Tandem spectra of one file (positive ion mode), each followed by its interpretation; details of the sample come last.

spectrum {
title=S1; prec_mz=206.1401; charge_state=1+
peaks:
73.0651  3420
95.0855  2903 "C7H11+"
97.0761  2968 "C5H9N2+"
124.0872  2898 "C6H10N3+ (loss of C4H6N2)"
137.0826  9999 "C6H9N4+ (loss of C4H7N)"
148.0874  3144 "C8H10N3+ (loss of C2H6N2)"
164.0933  4211 "C7H10N5+ (loss of C3H6)"
165.1135  4570 "C8H13N4+ (loss of C2H3N)"
179.0930  4826
206.1398  4621 "C10H16N5+ (precursor)"
}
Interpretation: Tentative composition C10H16N5+. Elutes at 8.2 min.

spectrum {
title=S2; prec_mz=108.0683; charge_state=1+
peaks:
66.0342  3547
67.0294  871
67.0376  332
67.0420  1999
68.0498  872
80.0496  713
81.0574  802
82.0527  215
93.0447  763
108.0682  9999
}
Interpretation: Neutral losses: HCN to 81.0574. Fragments with one fitting formula: 93.0447 C5H5N2+, 80.0496 C5H6N+, 68.0498 C4H6N+, 67.0294 C3H3N2+, 66.0342 C4H4N+. Elutes at 8.2 min.

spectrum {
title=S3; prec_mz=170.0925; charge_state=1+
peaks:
59.0608  4936 "C2H7N2+"
83.0605  2986 "C4H7N2+ (loss of C3H5NO2)"
84.0809  2081 "C5H10N+ (loss of C2H2N2O2)"
100.1121  9999
111.0918  8373 "C6H11N2+ (loss of CHNO2)"
113.1074  4289
124.0872  4382 "C6H10N3+ (loss of CH2O2)"
126.1028  1958 "C6H12N3+ (loss of CO2)"
148.9772  2754
154.1340  3005
}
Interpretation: Likely formula C7H11N3O2 ([M+H]+, ion C7H12N3O2+). Elutes at 8.2 min.
Ranked candidates: 1-Methyl-L-histidine, Cn1cnc(CC(N)C(=O)O)c1 as [M+H]+ (6%); 3-methylhistidine, C[n+]1c[nH]cc1CC(N)C(=O)O as [M+H]+ (6%); 2-(1H-imidazol-5-ylmethylamino)propanoic acid, CC(NCc1cnc[nH]1)C(=O)O as [M+H]+ (4%); something else (84%)

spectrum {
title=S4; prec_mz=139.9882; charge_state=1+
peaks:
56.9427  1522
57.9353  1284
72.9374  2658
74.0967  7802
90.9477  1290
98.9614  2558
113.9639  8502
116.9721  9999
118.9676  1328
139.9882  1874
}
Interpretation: Likely inorganic or metal-containing ion. Elutes at 8.3 min.

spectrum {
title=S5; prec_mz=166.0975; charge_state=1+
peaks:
59.0608  1199 "C2H7N2+"
83.0605  2355 "C4H7N2+ (loss of C4H5NO)"
107.0604  1355 "C6H7N2+ (loss of C2H5NO)"
123.0792  584
124.0872  9999 "C6H10N3+ (loss of C2H2O)"
125.0712  1570 "C6H9N2O+ (loss of C2H3N)"
125.0824  4816
125.0898  778
148.0871  2029 "C8H10N3+ (loss of H2O)"
166.0976  7109 "C8H12N3O+ (precursor)"
}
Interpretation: Likely formula C8H11N3O ([M+H]+, ion C8H12N3O+). Elutes at 8.2 min.
Ranked candidates for C8H11N3O [M+H]+: N-(2,5-dimethylpyrimidin-4-yl)acetamide, CC(=O)Nc1nc(C)ncc1C (in silico) (9%); CC(=O)Nc1cnc(C)nc1C (in silico) (4%); CC(=O)Nc1nc(C)cnc1C (in silico) (4%); something else (83%)

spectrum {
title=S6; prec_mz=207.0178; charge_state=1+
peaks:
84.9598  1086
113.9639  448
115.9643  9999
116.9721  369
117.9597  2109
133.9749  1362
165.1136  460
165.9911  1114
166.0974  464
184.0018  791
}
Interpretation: Likely inorganic or metal-containing ion. Elutes at 8.3 min.

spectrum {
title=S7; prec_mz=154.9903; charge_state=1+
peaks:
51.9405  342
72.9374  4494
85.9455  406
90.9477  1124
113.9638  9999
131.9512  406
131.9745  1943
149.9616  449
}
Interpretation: Likely inorganic or metal-containing ion. Elutes at 8.4 min.

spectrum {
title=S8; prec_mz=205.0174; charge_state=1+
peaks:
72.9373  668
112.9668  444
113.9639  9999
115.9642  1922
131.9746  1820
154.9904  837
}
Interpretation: Likely inorganic or metal-containing ion. Elutes at 8.3 min.

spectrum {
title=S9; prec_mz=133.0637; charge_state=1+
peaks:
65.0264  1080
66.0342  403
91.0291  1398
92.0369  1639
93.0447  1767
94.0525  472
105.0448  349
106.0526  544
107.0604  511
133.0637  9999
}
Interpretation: Neutral losses: HCN to 106.0526. Fragments with one fitting formula: 105.0448 C6H5N2+, 93.0447 C5H5N2+, 91.0291 C5H3N2+, 66.0342 C4H4N+. Elutes at 8.1 min.

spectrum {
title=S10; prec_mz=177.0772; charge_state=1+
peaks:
82.0527  1916
94.0526  1877 "C5H6N2+•"
95.0604  2032 "C5H7N2+ (loss of C3H2N2O)"
122.0715  925 "C6H8N3+ (loss of C2HNO)"
134.0716  4523 "C7H8N3+ (loss of HNCO)"
135.0794  9999 "C7H9N3+•"
136.0827  1361
136.0873  2195
137.0825  1944
161.0822  1307
}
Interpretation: Tentative composition C8H9N4O+. Elutes at 8.1 min.

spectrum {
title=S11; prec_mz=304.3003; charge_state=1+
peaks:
55.9167  234
57.0703  428 "C4H9+"
71.0857  243 "C5H11+"
80.0496  2741 "C5H6N+"
90.0122  222
90.9766  864
98.8962  235
125.0600  257
272.7092  226
304.2997  9999 "C21H38N+ (precursor)"
}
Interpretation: Likely Cetylpyridinium, CCCCCCCCCCCCCCCC[n+]1ccccc1 or a close isomer (C21H38N, [M]+). Likely class: Pyridines and derivatives. Elutes at 8.2 min.
Ranked candidates for C21H38N [M]+: Cetylpyridinium, CCCCCCCCCCCCCCCC[n+]1ccccc1 (46%); something else (54%)

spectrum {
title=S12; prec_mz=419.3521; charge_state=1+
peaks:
57.0703  2348 "C4H9+"
71.0841  843
71.0858  4448 "C5H11+"
85.1012  2215 "C6H13+"
86.1046  788
141.0551  959 "C7H9O3+"
149.0235  6352
150.0265  867
153.0548  9999 "C8H9O3+"
419.3517  1443 "C27H47O3+ (precursor)"
}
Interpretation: Tentative composition C27H47O3+. Elutes at 8.1 min.

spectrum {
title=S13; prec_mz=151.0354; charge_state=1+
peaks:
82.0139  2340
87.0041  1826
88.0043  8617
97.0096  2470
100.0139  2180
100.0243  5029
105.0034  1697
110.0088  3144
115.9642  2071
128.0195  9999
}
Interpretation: Reads as magnesium adduct ion (MgC5H7N2O2+). This scan alone may not settle the call. Elutes at 8.4 min.

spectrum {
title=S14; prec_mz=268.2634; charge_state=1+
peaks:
57.0703  1435 "C4H9+"
60.0448  1527 "C2H6NO+"
69.0702  2944 "C5H9+"
83.0856  2580 "C6H11+"
90.9766  3369
97.1012  1848 "C7H13+"
111.1169  1614 "C8H15+"
158.9642  1113
226.2529  3073 "C15H32N+ (loss of C2H2O)"
268.2635  9999 "C17H34NO+ (precursor)"
}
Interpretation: Tentative composition C17H34NO+. Elutes at 8.3 min.

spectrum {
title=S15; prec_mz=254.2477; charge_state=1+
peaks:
55.0548  1332 "C4H7+"
60.0448  1981 "C2H6NO+"
69.0702  2456 "C5H9+"
83.0855  2030 "C6H11+"
87.0442  2939
89.0597  1279
97.1012  1791 "C7H13+"
167.0857  4416
212.2377  2903 "C14H30N+ (loss of C2H2O)"
254.2478  9999 "C16H32NO+ (precursor)"
}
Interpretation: The ion is C16H32NO+. Elutes at 8.3 min.
Ranked candidates: N-(3-hydroxytetradecan-2-yl)acetamide, CCCCCCCCCCCC(O)C(C)NC(C)=O as [M+H-H2O]+ (20%); N-[(Z)-tetradec-9-enyl]acetamide, CCCCC=CCCCCCCCCNC(C)=O as [M+H]+ (6%); something else (74%)

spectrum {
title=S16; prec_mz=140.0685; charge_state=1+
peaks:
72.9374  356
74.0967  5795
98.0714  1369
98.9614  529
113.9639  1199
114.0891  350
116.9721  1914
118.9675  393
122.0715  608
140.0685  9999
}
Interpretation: Fragments with one fitting formula: 98.0714 C4H8N3+. Elutes at 8.3 min.

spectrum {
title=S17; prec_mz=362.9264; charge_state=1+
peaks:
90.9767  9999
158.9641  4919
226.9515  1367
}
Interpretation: Reads as salt cluster ion (C5H5O10Na6+). Elutes at 8.3 min.

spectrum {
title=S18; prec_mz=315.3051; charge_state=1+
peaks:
81.0700  2138 "C6H9+"
95.0856  3711 "C7H11+"
105.0337  1394
109.1013  1750 "C8H13+"
121.1015  1804 "C9H13+"
123.1169  1597 "C9H15+"
135.1172  2237 "C10H15+"
149.0599  9999
149.1327  2151 "C11H17+"
163.1483  1732 "C12H19+"
}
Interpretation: Tentative composition C23H39+. This scan alone may not settle the call. Elutes at 8.1 min.

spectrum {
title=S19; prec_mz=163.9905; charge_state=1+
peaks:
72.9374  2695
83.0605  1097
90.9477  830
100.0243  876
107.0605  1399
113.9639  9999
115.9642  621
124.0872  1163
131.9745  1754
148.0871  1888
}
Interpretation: Likely inorganic or metal-containing ion. Elutes at 8.4 min.

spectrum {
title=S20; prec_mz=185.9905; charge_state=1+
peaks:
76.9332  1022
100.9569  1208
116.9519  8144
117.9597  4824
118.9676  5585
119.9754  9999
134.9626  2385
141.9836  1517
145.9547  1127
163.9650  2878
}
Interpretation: Likely inorganic or metal-containing ion. Elutes at 8.3 min.

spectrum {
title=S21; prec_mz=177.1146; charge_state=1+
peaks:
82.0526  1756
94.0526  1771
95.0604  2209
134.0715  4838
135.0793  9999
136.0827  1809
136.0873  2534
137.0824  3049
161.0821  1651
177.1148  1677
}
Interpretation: Fragments with one fitting formula: 161.0821 C8H9N4+, 137.0824 C6H9N4+, 136.0873 C7H10N3+, 134.0715 C7H8N3+, 95.0604 C5H7N2+. Elutes at 8.2 min.

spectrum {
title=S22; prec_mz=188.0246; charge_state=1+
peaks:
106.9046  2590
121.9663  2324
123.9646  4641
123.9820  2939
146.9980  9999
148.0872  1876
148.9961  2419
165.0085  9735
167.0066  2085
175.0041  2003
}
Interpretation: Reads as iron adduct ion (FeC5H12N2O2+). Elutes at 8.2 min.

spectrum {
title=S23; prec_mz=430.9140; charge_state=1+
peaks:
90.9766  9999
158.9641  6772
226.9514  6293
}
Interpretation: Reads as salt cluster ion (C6H6O12Na7+). Elutes at 8.2 min.

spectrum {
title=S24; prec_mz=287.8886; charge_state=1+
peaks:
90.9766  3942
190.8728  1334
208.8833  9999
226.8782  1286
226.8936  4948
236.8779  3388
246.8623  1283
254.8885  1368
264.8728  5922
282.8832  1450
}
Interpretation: Likely inorganic or metal-containing ion. Elutes at 8.4 min.

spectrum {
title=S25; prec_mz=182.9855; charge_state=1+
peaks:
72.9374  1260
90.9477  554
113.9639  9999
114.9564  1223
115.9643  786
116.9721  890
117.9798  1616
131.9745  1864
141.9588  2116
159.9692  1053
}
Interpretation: Likely inorganic or metal-containing ion. Elutes at 8.3 min.

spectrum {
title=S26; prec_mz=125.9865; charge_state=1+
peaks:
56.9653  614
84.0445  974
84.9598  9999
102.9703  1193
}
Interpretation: Reads as calcium adduct ion (CaC3H4NO2+). Elutes at 8.4 min.

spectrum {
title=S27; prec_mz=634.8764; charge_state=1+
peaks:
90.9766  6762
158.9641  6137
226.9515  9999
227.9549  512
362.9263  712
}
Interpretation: Likely inorganic or metal-containing ion. Elutes at 8.3 min.

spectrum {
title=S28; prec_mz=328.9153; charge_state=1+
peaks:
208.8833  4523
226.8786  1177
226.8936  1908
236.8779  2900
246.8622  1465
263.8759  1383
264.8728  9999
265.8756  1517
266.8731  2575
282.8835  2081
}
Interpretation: Likely inorganic or metal-containing ion. Elutes at 8.4 min.

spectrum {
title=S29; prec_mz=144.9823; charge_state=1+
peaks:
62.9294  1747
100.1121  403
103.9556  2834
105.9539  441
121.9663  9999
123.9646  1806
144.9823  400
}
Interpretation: Likely inorganic or metal-containing ion. Elutes at 8.4 min.

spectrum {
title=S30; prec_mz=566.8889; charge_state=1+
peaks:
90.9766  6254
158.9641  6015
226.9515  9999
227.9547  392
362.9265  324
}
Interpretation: Likely inorganic or metal-containing ion. Elutes at 8.3 min.

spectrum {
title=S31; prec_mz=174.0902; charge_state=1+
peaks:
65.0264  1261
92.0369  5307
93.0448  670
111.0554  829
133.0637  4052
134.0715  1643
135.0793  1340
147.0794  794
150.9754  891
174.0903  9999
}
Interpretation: Neutral losses: HCN to 147.0794. Fragments with one fitting formula: 134.0715 C7H8N3+. Elutes at 8.2 min.

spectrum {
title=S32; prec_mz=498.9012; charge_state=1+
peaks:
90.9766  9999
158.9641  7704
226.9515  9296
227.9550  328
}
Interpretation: Reads as salt cluster ion (C7H3O10F6Na6+). Elutes at 8.3 min.

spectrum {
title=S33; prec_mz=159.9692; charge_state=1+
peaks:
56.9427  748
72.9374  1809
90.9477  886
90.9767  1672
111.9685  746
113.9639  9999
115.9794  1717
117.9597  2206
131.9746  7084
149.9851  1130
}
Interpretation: Likely inorganic or metal-containing ion. Elutes at 8.4 min.

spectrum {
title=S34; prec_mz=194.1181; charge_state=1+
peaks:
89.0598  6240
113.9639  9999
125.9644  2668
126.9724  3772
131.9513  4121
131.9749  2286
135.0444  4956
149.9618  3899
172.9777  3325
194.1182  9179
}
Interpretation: Tentative composition C11H16NO2+. Much of the strong signal is not assigned to this ion. Elutes at 8.3 min.

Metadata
Sample origin: Homo sapiens
Mass spectrometer: Q Exactive
Study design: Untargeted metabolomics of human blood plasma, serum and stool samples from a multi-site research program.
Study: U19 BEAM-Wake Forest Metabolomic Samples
Tags: Serum, Plasma, Fecal
